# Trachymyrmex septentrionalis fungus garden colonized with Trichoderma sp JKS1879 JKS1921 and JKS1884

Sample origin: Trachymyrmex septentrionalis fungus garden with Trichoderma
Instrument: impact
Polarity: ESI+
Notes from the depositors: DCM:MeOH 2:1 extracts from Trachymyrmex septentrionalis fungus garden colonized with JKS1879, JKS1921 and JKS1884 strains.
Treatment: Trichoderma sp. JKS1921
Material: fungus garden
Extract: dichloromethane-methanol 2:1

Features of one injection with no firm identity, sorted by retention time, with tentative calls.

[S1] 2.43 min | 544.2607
120.085(15)
171.116(18)
173.133(12) C13H17+
187.110(29) C8H15N2O3+
199.073(17) C8H11N2O4+
217.082(28)
227.065(13)
229.089(13) C17H11N+•
231.060(27)
242.151(12) C11H20N3O3+
245.076(100)
246.080(11)
279.105(10) C18H15O3+
300.115(10) C7H18N5O8+
301.077(17)
312.150(14)
340.150(17)
358.167(22) C20H24NO5+
Annotation: Best ion formula, uncertain: C23H38N5O10+.

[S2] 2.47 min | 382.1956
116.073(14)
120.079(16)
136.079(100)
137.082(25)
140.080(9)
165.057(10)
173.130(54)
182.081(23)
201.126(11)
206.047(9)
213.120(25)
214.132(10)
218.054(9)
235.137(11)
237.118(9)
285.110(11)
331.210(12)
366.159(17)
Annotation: Best ion formula, uncertain: C18H28N3O6+.

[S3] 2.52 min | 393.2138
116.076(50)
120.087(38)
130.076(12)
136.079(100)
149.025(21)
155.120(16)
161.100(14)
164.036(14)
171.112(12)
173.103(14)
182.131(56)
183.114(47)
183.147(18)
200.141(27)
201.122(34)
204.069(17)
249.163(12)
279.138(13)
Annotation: Best ion formula, uncertain: C19H29N4O5+. A better scan would help confirm this.
